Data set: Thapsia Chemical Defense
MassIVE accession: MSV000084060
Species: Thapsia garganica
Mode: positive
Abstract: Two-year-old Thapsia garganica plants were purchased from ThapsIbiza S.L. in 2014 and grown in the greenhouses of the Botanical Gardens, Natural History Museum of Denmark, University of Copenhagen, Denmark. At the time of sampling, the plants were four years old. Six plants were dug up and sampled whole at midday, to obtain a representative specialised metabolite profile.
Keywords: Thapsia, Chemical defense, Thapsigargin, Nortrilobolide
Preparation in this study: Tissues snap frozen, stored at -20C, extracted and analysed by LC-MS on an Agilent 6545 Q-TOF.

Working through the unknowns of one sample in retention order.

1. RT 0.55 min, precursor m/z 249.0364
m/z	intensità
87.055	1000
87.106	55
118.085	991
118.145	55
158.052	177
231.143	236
Low-mass fragments fit 87.055 C3H7N2O+. Candidate ion formulas, none certain: C8H13N2O3S2+, score 0.37. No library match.

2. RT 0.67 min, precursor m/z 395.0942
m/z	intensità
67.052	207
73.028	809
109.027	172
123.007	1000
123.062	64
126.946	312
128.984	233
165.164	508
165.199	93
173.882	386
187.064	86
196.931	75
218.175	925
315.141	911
Low-mass fragments fit 165.164 C12H21+, 73.028 C3H5O2+. No formula scored well. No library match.

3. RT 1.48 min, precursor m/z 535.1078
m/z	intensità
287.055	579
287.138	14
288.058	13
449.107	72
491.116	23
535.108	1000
C24H23O14+; most likely C24H22O14 as [M+H]+. No structure assigned. Confidence 0.75.
Peak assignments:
  287.055 C15H11O6+
  449.107 C21H21O11+ (loss of C3H2O3)
  535.108 precursor

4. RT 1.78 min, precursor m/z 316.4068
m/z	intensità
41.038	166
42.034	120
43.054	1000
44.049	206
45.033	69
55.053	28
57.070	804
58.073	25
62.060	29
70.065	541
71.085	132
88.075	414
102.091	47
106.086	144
Low-mass fragments fit 106.086 C4H12NO2+, 88.075 C4H10NO+, 71.085 C5H11+, 70.065 C4H8N+, 57.070 C4H9+, 45.033 C2H5O+, 44.049 C2H6N+, 43.054 C3H7+, 42.034 C2H4N+, 41.038 C3H5+. No formula scored well. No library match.

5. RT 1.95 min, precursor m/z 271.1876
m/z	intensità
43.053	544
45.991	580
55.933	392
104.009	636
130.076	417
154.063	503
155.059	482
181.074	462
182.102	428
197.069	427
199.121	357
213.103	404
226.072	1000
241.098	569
Low-mass fragments fit 43.053 C3H7+. No formula scored well. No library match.

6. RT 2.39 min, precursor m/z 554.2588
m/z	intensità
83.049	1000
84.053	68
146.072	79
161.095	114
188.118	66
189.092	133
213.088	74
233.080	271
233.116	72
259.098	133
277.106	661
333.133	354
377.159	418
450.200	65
C27H40NO11+; most likely C27H36O11 as [M+NH4]+. No structure assigned. Confidence 0.78.
Peak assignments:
  83.049 C5H7O+
  161.095 C11H13O+
  189.092 C12H13O2+
  233.080 C13H13O4+
  233.116 C14H17O3+
  259.098 C18H13NO+•
  277.106 C15H17O5+
  333.133 C18H21O6+
  377.159 C20H25O7+

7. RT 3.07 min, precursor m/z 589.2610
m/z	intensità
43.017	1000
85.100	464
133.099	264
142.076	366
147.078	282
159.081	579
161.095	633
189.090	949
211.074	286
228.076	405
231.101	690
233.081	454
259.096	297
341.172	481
Low-mass fragments fit 85.100 C6H13+, 43.017 C2H3O+. Candidate ion formulas, none certain: C29H42NaO11+, score 0.15. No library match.

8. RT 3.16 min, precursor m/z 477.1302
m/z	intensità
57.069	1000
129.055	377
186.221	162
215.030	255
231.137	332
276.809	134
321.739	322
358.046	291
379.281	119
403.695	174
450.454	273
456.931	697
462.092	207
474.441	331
Low-mass fragments fit 129.055 C6H9O3+, 57.069 C4H9+. No formula scored well. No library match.

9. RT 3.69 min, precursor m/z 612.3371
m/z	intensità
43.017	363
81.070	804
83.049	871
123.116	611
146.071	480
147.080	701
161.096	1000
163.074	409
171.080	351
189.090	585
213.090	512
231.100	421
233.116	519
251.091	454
C31H50NO11+; most likely C31H46O11 as [M+NH4]+. No structure assigned. Confidence 0.89.
Peak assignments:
  43.017 C2H3O+
  81.070 C6H9+
  83.049 C5H7O+
  123.116 C9H15+
  146.071 C10H10O+•
  147.080 C10H11O+
  161.096 C11H13O+
  163.074 C10H11O2+
  171.080 C12H11O+
  189.090 C12H13O2+
  213.090 C14H13O2+
  231.100 C14H15O3+
  233.116 C14H17O3+
  251.091 C13H15O5+

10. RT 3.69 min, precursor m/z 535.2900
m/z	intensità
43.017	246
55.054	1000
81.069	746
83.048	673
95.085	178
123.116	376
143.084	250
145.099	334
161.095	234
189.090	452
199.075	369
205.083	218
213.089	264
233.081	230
Ion formula probably C29H43O9+. Confidence 0.84.
Peak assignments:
  43.017 C2H3O+
  55.054 C4H7+
  81.069 C6H9+
  83.048 C5H7O+
  95.085 C7H11+
  123.116 C9H15+
  143.084 C11H11+
  161.095 C11H13O+
  189.090 C12H13O2+
  199.075 C13H11O2+
  213.089 C14H13O2+
  233.081 C13H13O4+

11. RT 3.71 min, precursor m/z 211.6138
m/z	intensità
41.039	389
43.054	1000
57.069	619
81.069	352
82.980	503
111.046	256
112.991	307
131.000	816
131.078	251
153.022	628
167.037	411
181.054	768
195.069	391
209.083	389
No formula scored well. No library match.

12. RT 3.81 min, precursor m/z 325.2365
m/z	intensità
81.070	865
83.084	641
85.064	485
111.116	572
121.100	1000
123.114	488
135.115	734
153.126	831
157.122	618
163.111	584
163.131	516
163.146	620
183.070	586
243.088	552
Ion formula probably C19H33O4+. Confidence 0.82.
Possible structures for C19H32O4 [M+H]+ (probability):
  C=CC(C)(CCC1C(C)(C)CCCC1(C)OC(C)=O)OC(C)=O, p=0.20
  CC(=O)OCC1C(C)(OC(C)=O)CCC2C(C)(C)CCCC21C, p=0.08
  11,12-Diacetoxydrimane, CC(=O)OCC1CCC2C(C)(C)CCCC2(C)C1COC(C)=O, p=0.05
  other, p=0.67
Peak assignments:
  81.070 C6H9+
  85.064 C5H9O+
  111.116 C8H15+
  121.100 C9H13+
  135.115 C10H15+
  153.126 C10H17O+
  157.122 C9H17O2+
  163.111 C11H15O+
  163.146 C12H19+

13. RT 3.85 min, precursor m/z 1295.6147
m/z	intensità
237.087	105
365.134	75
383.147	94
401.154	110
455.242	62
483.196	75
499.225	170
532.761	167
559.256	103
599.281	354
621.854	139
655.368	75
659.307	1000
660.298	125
Ion formula probably C66H96NaO24+. This ion alone may not settle the call. Some main peaks are unassigned, so the spectrum may be mixed.

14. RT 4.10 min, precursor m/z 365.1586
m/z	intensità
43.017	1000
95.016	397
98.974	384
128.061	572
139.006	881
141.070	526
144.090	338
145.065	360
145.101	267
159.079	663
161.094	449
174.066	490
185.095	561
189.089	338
Ion formula probably C19H25O7+. Possibly formed in the source. Confidence 0.85.
Peak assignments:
  43.017 C2H3O+
  128.061 C10H8+•
  141.070 C11H9+
  145.065 C10H9O+
  145.101 C11H13+
  159.079 C11H11O+
  174.066 C11H10O2+•
  185.095 C13H13O+
  189.089 C12H13O2+

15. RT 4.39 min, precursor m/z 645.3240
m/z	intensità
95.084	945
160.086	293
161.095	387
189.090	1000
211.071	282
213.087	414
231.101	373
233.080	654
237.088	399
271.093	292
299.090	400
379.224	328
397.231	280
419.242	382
C33H50NaO11+; most likely C33H50O11 as [M+Na]+. No structure assigned. This scan alone may not settle the call. Confidence 0.71.
Peak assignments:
  161.095 C11H13O+
  189.090 C12H13O2+
  213.087 C12H14NaO2+
  231.101 C14H15O3+
  233.080 C13H13O4+
  237.088 C14H14NaO2+
  271.093 C14H16NaO4+
  397.231 C23H34NaO4+
